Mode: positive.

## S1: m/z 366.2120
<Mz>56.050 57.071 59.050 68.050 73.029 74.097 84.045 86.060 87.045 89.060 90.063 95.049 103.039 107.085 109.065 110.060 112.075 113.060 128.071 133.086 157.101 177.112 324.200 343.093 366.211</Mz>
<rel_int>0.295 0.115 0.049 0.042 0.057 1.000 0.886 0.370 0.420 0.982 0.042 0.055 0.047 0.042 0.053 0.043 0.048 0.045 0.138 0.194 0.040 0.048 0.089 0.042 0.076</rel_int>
<ann>"C3H6N+" "C4H9+" "C3H7O+" "C4H6N+" "C3H5O2+" "C4H12N+" "C4H6NO+" "C4H8NO+" "C4H7O2+" "C4H9O2+" "" "C6H7O+" "C4H7O3+" "C8H11+" "C7H9O+" "C6H8NO+" "C6H10NO+" "C6H9O2+" "C6H10NO2+" "" "C12H13+" "C8H17O4+" "" "" "C16H32NO8+ precursor"</ann>
ID: Ion formula probably C16H32NO8+. Retention 2.0 min.

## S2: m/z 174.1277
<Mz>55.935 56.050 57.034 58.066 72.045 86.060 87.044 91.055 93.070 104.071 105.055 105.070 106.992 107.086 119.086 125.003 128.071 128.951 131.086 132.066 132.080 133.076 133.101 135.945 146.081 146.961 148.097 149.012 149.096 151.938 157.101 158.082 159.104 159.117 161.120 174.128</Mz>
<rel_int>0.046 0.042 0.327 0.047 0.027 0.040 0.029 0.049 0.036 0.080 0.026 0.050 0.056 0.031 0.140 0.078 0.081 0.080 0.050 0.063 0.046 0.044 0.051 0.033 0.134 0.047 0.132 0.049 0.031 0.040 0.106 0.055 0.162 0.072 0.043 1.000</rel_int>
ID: Ion formula probably C12H16N+. Retention 2.0 min.

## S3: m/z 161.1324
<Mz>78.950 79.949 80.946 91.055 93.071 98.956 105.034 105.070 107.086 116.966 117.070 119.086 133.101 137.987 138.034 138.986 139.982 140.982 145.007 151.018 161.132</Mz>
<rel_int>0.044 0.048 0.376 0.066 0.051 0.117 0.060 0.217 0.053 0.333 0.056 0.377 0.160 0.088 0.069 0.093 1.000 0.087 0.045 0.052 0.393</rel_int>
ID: The ion is C12H17+. Some main peaks are unassigned, so the spectrum may be mixed. Retention 2.1 min.

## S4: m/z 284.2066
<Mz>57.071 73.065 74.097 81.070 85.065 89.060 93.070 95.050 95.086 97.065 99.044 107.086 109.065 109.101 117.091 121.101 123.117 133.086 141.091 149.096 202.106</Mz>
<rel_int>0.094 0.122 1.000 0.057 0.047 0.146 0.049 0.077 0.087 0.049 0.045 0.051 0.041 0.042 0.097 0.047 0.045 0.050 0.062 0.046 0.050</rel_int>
<ann>"C4H9+" "C4H9O+" "" "C6H9+" "C5H9O+" "C4H9O2+" "C7H9+" "C6H7O+" "C7H11+" "C6H9O+" "C5H7O2+" "C8H11+" "C7H9O+" "C8H13+" "C6H13O2+" "" "C9H15+" "" "C8H13O2+" "C10H13O+" ""</ann>
ID: Ion formula probably C12H30NO6+. Retention 2.1 min.

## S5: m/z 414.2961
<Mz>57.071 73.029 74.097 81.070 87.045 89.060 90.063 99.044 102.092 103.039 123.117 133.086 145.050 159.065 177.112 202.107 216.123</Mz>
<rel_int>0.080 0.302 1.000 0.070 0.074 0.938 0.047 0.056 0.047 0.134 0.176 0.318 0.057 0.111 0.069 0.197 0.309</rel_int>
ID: By mass alone: 159.065 C7H11O4+, 123.117 C9H15+, 103.039 C4H7O3+, 99.044 C5H7O2+, 89.060 C4H9O2+, 87.045 C4H7O2+, 81.070 C6H9+, 73.029 C3H5O2+. Possible markers: 89.060 (polyethylene glycol unit). Retention 2.1 min.

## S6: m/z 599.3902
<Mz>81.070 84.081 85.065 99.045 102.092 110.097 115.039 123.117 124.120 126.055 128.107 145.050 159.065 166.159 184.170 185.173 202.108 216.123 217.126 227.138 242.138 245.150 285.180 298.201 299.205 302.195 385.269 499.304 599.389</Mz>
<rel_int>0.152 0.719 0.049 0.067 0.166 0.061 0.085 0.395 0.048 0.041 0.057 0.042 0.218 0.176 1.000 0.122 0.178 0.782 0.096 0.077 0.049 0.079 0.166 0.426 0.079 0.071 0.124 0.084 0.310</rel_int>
<ann>"C6H9+" "C5H10N+" "C5H9O+" "C5H7O2+" "C5H12NO+" "C7H12N+" "C5H7O3+" "C9H15+" "" "C6H8NO2+" "C7H14NO+" "C6H9O4+" "C7H11O4+" "C11H20N+" "C11H22NO+" "" "C9H16NO4+" "C10H18NO4+" "" "C11H19N2O3+" "C12H20NO4+" "C11H21N2O4+" "C14H25N2O4+" "C16H28NO4+" "" "" "" "" "C31H55N2O9+ precursor"</ann>
ID: Ion formula probably C31H55N2O9+. Retention 2.1 min.

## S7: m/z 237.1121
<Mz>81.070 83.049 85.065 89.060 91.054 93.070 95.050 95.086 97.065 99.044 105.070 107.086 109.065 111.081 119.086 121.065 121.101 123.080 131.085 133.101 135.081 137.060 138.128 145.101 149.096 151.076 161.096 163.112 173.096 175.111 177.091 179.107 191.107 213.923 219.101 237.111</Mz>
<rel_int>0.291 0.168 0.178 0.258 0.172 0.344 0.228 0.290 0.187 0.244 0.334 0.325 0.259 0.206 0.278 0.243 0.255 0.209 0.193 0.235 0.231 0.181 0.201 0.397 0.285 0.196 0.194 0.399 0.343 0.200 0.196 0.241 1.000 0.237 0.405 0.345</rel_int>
<ann>"C6H9+" "C5H7O+" "C5H9O+" "C4H9O2+" "C7H7+" "C7H9+" "C6H7O+" "C7H11+" "C6H9O+" "C5H7O2+" "C8H9+" "C8H11+" "C7H9O+" "C7H11O+" "C9H11+" "C8H9O+" "" "C8H11O+" "" "" "C9H11O+" "C8H9O2+" "" "" "C10H13O+ loss of C3H4O3" "C9H11O2+ loss of C4H6O2" "C11H13O+ loss of C2H4O3" "C11H15O+ loss of C2H2O3" "C12H13O+ loss of CH2O2 + H2O" "C12H15O+ loss of CH2O3" "C11H13O2+ loss of C2H4O2" "C11H15O2+ loss of C2H2O2" "C12H15O2+ loss of CH2O2" "" "C13H15O3+ loss of H2O" "C13H17O4+ precursor"</ann>
ID: C13H17O4+; most likely C13H16O4 as [M+H]+. No structure assigned. Retention 2.1 min.

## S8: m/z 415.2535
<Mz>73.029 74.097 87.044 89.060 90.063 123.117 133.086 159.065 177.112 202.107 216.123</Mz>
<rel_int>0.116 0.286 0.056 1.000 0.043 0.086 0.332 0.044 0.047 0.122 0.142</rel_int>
<ann>"C3H5O2+" "" "C4H7O2+" "C4H9O2+" "" "C9H15+" "" "C7H11O4+" "C8H17O4+" "" ""</ann>
ID: Tentatively Nonaethylene glycol, OCCOCCOCCOCCOCCOCCOCCOCCOCCO or a related isomer (C18H38O10, [M+H]+). Another ion of the same compound would help confirm this. Retention 2.2 min.

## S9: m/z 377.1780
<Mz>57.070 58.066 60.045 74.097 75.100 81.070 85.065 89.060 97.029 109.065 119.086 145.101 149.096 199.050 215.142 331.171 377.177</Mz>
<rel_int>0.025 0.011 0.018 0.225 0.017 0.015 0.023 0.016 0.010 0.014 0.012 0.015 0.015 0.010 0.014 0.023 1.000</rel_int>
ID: Ion formula probably C15H30NaO9+. Another ion of the same compound would help confirm this. Retention 2.2 min.

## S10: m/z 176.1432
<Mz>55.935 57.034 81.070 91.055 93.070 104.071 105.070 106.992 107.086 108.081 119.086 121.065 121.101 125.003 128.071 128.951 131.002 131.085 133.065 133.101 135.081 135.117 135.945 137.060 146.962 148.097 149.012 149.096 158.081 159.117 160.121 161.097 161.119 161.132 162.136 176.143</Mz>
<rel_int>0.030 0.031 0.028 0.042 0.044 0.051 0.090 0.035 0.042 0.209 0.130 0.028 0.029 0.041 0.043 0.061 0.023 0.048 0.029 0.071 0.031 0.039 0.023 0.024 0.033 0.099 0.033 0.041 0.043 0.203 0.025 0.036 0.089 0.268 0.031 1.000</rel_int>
<ann>"" "" "C6H9+ loss of C6H9N" "C7H7+ loss of C5H11N" "C7H9+ loss of C5H9N" "" "C8H9+ loss of C4H9N" "" "C8H11+ loss of C4H7N" "C7H10N+ loss of C5H8" "C9H11+ loss of C3H7N" "" "" "" "" "" "" "" "" "" "" "C10H15+ loss of C2H3N" "" "" "" "" "" "" "" "" "" "" "C11H15N+•" "" "" "C12H18N+ precursor"</ann>
ID: The ion is C12H18N+. Retention 2.3 min.

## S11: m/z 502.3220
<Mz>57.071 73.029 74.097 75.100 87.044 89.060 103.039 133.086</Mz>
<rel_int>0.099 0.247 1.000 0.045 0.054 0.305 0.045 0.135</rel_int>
<ann>"C4H9+" "C3H5O2+" "" "" "C4H7O2+" "C4H9O2+" "C4H7O3+" ""</ann>
ID: Ion formula probably C22H48NO11+. The call may need more than this one scan. Retention 2.3 min.

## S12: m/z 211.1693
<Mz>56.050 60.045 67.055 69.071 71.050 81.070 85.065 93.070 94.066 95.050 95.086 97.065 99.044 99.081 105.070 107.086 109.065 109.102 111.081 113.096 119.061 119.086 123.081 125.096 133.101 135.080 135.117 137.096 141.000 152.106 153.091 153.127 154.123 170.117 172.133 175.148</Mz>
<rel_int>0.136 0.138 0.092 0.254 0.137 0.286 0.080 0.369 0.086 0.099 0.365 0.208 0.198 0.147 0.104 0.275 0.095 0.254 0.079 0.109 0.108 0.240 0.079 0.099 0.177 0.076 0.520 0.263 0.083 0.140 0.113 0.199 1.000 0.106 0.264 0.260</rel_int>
<ann>"" "" "C5H7+" "C5H9+" "C4H7O+" "C6H9+" "C5H9O+" "C7H9+" "" "C6H7O+" "C7H11+" "C6H9O+" "C5H7O2+" "C6H11O+" "C8H9+" "C8H11+" "C7H9O+" "C8H13+" "C7H11O+" "C7H13O+ loss of C6H10O" "" "" "C8H11O+ loss of C5H12O" "C8H13O+ loss of C5H10O" "" "" "C10H15+ loss of C3H8O2" "C9H13O+ loss of C4H10O" "" "" "C9H13O2+ loss of C4H10" "C10H17O+ loss of C3H6O" "" "" "" "C13H19+ loss of 2 H2O"</ann>
ID: C13H23O2+; most likely C13H22O2 as [M+H]+. No structure assigned. Retention 2.3 min.

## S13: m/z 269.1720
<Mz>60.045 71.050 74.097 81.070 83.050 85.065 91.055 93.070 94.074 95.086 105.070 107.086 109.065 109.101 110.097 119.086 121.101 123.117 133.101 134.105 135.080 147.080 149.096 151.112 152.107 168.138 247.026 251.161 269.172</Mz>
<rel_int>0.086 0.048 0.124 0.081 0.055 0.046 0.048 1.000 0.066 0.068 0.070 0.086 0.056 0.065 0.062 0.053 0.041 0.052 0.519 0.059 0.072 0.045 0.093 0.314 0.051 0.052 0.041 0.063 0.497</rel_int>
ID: By mass alone: 74.097 C4H12N+. Retention 2.3 min.

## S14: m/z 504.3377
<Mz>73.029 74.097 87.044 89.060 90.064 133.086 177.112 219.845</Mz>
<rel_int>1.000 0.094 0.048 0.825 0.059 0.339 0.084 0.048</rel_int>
<ann>"C3H5O2+" "" "C4H7O2+" "C4H9O2+" "" "" "C8H17O4+" ""</ann>
ID: Ion formula probably C22H50NO11+. The call may need more than this one scan. Retention 2.4 min.

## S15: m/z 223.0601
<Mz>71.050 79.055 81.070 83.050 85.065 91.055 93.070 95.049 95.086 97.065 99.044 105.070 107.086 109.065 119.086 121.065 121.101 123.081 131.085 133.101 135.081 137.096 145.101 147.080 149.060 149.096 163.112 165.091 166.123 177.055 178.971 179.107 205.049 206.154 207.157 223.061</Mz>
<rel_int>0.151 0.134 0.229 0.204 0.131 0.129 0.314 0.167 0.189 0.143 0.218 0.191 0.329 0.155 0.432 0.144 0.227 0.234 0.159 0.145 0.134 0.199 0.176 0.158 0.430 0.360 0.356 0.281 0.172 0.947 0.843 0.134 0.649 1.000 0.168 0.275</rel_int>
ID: The ion is C11H11O5+. Retention 2.4 min.

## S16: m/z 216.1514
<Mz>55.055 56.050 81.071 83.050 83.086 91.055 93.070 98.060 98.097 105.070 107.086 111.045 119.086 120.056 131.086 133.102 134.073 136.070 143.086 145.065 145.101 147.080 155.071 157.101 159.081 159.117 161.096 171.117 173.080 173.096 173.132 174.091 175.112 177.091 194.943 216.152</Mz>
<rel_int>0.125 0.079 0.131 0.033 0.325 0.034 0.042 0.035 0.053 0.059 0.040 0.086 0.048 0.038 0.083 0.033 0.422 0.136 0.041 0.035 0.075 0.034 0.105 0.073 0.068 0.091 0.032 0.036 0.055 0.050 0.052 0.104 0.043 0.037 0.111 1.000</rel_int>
<ann>"C4H7+" "C3H6N+" "C6H9+" "" "C6H11+" "" "C7H9+" "" "C6H12N+" "" "C8H11+" "" "" "" "" "" "C6H13ClN+ loss of C6H10" "" "" "" "" "" "" "" "" "" "" "" "" "" "" "" "" "" "" "C12H23ClN+ precursor"</ann>
ID: C12H23ClN+; most likely C12H22ClN as [M+H]+. No structure assigned. The call may need more than this one scan. Retention 2.4 min.
Ranked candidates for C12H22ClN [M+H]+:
- 0.26 2-chloro-N-cyclohexylcyclohexan-1-amine, ClC1CCCCC1NC1CCCCC1
- 0.04 4-chloro-N-cyclohexylcyclohexan-1-amine, ClC1CCC(NC2CCCCC2)CC1
- 0.04 N-[(3-chlorocyclopentyl)methyl]cyclohexanamine, ClC1CCC(CNC2CCCCC2)C1
- 0.03 N-[(2-chlorocyclopentyl)methyl]cyclohexanamine, ClC1CCCC1CNC1CCCCC1
- 0.63 something else

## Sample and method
Source given for the study: environmental samples
Instrument: Q Exactive HF
Preparation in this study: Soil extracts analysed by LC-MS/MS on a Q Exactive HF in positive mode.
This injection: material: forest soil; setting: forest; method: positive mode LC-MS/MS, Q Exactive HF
Project: Tuebingen Forest Soil Meta-Metabolome
